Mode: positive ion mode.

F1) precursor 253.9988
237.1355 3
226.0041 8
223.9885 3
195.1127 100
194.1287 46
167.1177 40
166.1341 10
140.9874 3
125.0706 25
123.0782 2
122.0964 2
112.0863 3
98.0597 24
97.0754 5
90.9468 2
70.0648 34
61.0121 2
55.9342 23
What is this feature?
No annotation. RT = 1.2 min

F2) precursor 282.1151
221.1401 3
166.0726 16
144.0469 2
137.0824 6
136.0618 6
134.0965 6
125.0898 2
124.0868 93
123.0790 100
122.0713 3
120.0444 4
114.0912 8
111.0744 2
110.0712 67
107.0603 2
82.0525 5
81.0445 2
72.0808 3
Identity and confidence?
Fragments with one fitting formula: 166.0726 C6H8N5O+, 137.0824 C6H9N4+, 136.0618 C5H6N5+, 134.0965 C9H12N+, 114.0912 C6H12NO+. RT = 1.3 min

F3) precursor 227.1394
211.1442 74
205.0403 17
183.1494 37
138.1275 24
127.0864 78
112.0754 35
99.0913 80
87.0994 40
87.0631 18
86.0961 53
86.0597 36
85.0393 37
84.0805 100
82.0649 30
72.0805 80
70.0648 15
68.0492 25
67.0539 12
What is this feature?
C11H19N2O3+; most likely C11H18N2O3 as [M+H]+. No structure assigned. (p = 0.84). RT = 1.3 min.
Assigned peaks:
67.0539 C5H7+
68.0492 C4H6N+
70.0648 C4H8N+
72.0805 C4H10N+
82.0649 C5H8N+
84.0805 C5H10N+
85.0393 C3H5N2O+
86.0597 C4H8NO+
86.0961 C5H12N+
99.0913 C5H11N2+
112.0754 C6H10NO+
127.0864 C6H11N2O+
138.1275 C9H16N+ loss of C2H3NO3
183.1494 C10H19N2O+ loss of CO2

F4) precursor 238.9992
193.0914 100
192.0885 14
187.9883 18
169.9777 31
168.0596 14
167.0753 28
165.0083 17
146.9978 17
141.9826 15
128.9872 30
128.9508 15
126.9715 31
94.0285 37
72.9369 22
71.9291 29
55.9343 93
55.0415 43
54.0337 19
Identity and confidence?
Unassigned. RT = 1.3 min

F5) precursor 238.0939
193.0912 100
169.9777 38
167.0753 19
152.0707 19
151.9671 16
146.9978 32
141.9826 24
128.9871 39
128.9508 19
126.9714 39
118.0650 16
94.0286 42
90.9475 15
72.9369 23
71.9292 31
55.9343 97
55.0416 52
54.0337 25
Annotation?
The ion is C9H12N5O3+. A better scan would help confirm this. Much of the strong signal is not assigned to this ion. RT = 1.3 min

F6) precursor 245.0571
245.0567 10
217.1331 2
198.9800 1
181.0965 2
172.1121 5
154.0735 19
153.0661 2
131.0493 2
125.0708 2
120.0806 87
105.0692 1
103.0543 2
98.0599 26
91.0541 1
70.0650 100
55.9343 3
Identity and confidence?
Fragments with one fitting formula: 120.0806 C8H10N+, 98.0599 C5H8NO+, 70.0650 C4H8N+. Commonly read as 120.0806 (phenylalanine immonium), 70.0650 (proline immonium), though other structures fit. RT = 1.3 min

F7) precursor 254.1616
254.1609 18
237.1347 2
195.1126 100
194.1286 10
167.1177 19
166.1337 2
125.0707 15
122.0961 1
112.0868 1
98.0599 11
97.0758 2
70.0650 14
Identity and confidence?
[M+H]+ of C11H19N5O2; a weak lead is Verpacamide A, NC(N)=NCCCC1NC(=O)C2CCCN2C1=O or something close to it. Likely class: Carboxylic acids and derivatives. (p = 0.60). RT = 1.3 min.
Assigned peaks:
70.0650 C4H8N+
98.0599 C5H8NO+
125.0707 C6H9N2O+
167.1177 C9H15N2O+ loss of C2H5N3O
194.1286 C10H16N3O+ loss of CH4N2O
195.1126 C10H15N2O2+ loss of CH5N3
254.1609 C11H20N5O2+ precursor
Chance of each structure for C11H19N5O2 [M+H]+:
Verpacamide A, NC(N)=NCCCC1NC(=O)C2CCCN2C1=O, p=0.60
other, p=0.40

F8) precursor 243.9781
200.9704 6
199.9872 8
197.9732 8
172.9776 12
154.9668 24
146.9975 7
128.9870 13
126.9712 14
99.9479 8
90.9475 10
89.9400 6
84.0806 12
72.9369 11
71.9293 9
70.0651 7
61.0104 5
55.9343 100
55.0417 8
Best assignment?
Reads as inorganic or metal-containing ion. (p = 0.80). RT = 1.3 min

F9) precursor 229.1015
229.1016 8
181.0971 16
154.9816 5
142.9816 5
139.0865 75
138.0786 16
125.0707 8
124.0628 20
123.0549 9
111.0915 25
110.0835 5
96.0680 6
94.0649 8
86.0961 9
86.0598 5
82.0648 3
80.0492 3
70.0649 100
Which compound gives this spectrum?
C10H17N2O2S+; most likely C10H16N2O2S as [M+H]+. No structure assigned. A better scan would help confirm this. (p = 0.81). RT = 1.3 min.
Assigned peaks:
70.0649 C4H8N+
86.0598 C4H8NO+
86.0961 C5H12N+
94.0649 C6H8N+
111.0915 C6H11N2+
123.0549 C6H7N2O+
124.0628 C6H8N2O+•
125.0707 C6H9N2O+
138.0786 C7H10N2O+•
139.0865 C7H11N2O+ loss of C3H6OS
181.0971 C9H13N2O2+ loss of CH4S
229.1016 C10H17N2O2S+ precursor
Chance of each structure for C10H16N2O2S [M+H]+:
cyclo(methionylpropyl), CSCCC1NC(=O)C2CCCN2C1=O, p=0.40
other, p=0.60

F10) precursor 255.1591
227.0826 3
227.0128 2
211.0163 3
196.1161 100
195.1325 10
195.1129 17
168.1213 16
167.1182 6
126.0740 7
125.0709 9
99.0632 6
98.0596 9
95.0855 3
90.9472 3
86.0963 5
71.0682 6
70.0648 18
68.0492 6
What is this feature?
Fragments with one fitting formula: 70.0648 C4H8N+, 68.0492 C4H6N+. Commonly read as 70.0648 (proline immonium), though other structures fit. RT = 1.3 min

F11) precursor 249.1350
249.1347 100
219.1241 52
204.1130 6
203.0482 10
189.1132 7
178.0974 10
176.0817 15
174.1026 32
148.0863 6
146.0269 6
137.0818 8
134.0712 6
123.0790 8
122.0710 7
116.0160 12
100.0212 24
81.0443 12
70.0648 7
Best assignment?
Best ion formula, uncertain: C12H17N4O2+. (p = 0.79). RT = 1.3 min.
Assigned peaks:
70.0648 C4H8N+
81.0443 C4H5N2+
122.0710 C6H8N3+
123.0790 C6H9N3+•
134.0712 C7H8N3+
137.0818 C6H9N4+
148.0863 C8H10N3+
174.1026 C10H12N3+ loss of C2H5NO2
176.0817 C9H10N3O+ loss of C3H7NO
178.0974 C9H12N3O+ loss of C3H5NO
189.1132 C10H13N4+ loss of C2H4O2
204.1130 C11H14N3O+ loss of CH3NO
219.1241 C11H15N4O+ loss of CH2O
249.1347 C12H17N4O2+ precursor

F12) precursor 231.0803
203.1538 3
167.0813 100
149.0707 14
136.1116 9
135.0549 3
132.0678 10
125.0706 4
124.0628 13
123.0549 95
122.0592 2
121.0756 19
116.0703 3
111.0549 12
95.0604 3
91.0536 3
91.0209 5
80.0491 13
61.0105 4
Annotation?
Best ion formula, uncertain: C9H15N2O3S+. (p = 0.51). RT = 1.4 min.
Assigned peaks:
61.0105 C2H5S+
80.0491 C5H6N+
91.0209 C3H7OS+
111.0549 C5H7N2O+
121.0756 C7H9N2+
123.0549 C6H7N2O+
124.0628 C6H8N2O+•
132.0678 C8H8N2+•
136.1116 C9H14N+ loss of HNO3S
149.0707 C8H9N2O+ loss of CH6O2S
167.0813 C8H11N2O2+ loss of CH4OS

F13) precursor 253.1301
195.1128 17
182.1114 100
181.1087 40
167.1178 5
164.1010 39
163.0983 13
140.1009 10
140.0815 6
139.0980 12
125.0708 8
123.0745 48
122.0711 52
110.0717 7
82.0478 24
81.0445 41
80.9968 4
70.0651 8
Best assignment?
The ion is C11H17N4O3+. A better scan would help confirm this. Much of the strong signal is not assigned to this ion. RT = 1.5 min

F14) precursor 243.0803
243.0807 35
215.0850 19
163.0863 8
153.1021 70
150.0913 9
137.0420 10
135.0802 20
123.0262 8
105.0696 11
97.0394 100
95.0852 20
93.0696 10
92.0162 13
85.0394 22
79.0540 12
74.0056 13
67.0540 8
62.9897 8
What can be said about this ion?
Neutral losses: CO to 215.0850. Formula candidates: C10H15N2O3S+ (score 0.84, explains 100%). Top candidate: [M+H]+ of C10H14N2O3S. Under C10H15N2O3S+: assigned ions: 215.0850 C9H15N2O2S+, 163.0863 C9H11N2O+, 153.1021 C8H13N2O+, 150.0913 C9H12NO+, 137.0420 C8H9S+, 135.0802 C9H11O+, 123.0262 C7H7S+, 105.0696 C8H9+, 97.0394 C4H5N2O+, 95.0852 C7H11+, 93.0696 C7H9+, 92.0162 C2H6NOS+, 85.0394 C3H5N2O+, 79.0540 C6H7+, 74.0056 C2H4NS+, 67.0540 C5H7+, 62.9897 CH3OS+. RT = 1.5 min

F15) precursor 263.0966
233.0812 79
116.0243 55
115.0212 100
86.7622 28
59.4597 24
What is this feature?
Best structure, with high confidence: Thiochrome, CC1=C(CCO)SC2=Nc3nc(C)ncc3CN21 (C12H14N4OS, [M+H]+). (p = 0.93). RT = 1.5 min.
Assigned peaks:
115.0212 C5H7OS+
Chance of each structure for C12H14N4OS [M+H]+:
Thiochrome, CC1=C(CCO)SC2=Nc3nc(C)ncc3CN21, p=0.93
other, p=0.07

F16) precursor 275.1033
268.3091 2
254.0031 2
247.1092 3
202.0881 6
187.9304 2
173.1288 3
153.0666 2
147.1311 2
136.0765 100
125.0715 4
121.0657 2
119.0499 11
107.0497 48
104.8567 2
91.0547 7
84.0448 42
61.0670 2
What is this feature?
The ion is C14H15N2O4+. Another ion of the same compound would help confirm this. (p = 0.95). RT = 1.6 min.
Assigned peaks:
84.0448 C4H6NO+
91.0547 C7H7+
107.0497 C7H7O+
119.0499 C8H7O+

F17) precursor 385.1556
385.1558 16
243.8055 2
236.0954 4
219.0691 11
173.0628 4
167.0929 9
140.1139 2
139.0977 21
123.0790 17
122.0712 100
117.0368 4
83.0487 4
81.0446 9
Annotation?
Fragments with one fitting formula: 167.0929 C7H11N4O+, 139.0977 C6H11N4+, 122.0712 C6H8N3+, 81.0446 C4H5N2+. RT = 1.6 min

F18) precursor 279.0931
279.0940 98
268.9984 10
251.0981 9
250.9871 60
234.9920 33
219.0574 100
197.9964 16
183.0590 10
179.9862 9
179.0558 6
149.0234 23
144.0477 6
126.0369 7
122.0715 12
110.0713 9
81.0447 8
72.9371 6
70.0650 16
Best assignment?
Fragments with one fitting formula: 122.0715 C6H8N3+, 70.0650 C4H8N+. Commonly read as 70.0650 (proline immonium), though other structures fit. RT = 1.6 min

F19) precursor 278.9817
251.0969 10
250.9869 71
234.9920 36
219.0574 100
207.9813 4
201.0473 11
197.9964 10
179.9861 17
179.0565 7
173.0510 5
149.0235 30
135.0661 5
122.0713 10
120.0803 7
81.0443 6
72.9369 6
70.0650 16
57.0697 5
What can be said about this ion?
Neutral losses: CO to 250.9869, CO2 to 234.9920. Fragments with one fitting formula: 70.0650 C4H8N+, 57.0697 C4H9+. Commonly read as 70.0650 (proline immonium), though other structures fit. RT = 1.6 min

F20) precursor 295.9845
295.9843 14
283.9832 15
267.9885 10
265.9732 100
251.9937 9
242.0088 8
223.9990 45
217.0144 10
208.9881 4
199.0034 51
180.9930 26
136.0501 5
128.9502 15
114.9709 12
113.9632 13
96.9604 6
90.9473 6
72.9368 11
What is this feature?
Probably not a sample metabolite as such: iron adduct ion, FeC8H8N4O5+. (p = 0.80). RT = 1.7 min

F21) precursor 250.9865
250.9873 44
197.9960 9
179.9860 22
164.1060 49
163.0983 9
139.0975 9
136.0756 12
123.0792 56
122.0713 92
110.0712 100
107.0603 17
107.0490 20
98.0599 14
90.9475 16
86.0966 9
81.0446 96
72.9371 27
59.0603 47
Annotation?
No annotation. RT = 1.7 min

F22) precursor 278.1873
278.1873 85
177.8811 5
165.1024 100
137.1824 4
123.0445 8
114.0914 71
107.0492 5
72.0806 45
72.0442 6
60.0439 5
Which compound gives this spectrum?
Best ion formula, uncertain: C15H24N3O2+. (p = 0.61). RT = 1.7 min.
Assigned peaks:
60.0439 C2H6NO+
72.0442 C3H6NO+
72.0806 C4H10N+
107.0492 C7H7O+
114.0914 C6H12NO+
123.0445 C7H7O2+
165.1024 C9H13N2O+
278.1873 C15H24N3O2+ precursor

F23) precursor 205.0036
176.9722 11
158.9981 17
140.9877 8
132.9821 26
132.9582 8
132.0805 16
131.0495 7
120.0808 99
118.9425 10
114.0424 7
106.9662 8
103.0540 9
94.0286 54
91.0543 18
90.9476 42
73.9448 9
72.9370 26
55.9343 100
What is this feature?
Probably not a sample metabolite as such: iron adduct ion, FeC5H11NO4+. (p = 0.93). RT = 1.7 min

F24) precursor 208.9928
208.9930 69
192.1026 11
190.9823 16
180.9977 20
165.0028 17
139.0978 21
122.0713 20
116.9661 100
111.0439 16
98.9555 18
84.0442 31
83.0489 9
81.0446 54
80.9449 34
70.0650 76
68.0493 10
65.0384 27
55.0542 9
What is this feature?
Neutral losses: H2O to 190.9823, CO to 180.9977, CO2 to 165.0028. RT = 1.7 min

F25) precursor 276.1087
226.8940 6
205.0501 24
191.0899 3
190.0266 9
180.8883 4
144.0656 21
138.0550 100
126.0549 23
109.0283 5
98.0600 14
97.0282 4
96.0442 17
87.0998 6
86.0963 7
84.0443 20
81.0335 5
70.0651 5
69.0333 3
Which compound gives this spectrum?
Tentatively N-Acetylmuramic Acid, CC(=O)NC1C(O)OC(CO)C(O)C1OC(C)C(=O)O (C11H19NO8, [M+H-H2O]+). Likely class: Organooxygen compounds. (p = 0.59). RT = 1.7 min.
Assigned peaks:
70.0651 C4H8N+
81.0335 C5H5O+
84.0443 C4H6NO+
86.0963 C5H12N+
96.0442 C5H6NO+
97.0282 C5H5O2+
98.0600 C5H8NO+
109.0283 C6H5O2+
126.0549 C6H8NO2+
138.0550 C7H8NO2+
144.0656 C6H10NO3+
205.0501 C11H9O4+ loss of H9NO3
Chance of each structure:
N-Acetylmuramic Acid, CC(=O)NC1C(O)OC(CO)C(O)C1OC(C)C(=O)O as [M+H-H2O]+, p=0.59
CC(O)=NC1C2OCC(O2)C(O)C1OC(C)C(=O)O as [M+H]+, p=0.13
other, p=0.28

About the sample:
Species: Escherichia coli
Instrument: Orbitrap ID-X
Extract: butanol
Method: Orbitrap ID-X LC-MS/MS
Project: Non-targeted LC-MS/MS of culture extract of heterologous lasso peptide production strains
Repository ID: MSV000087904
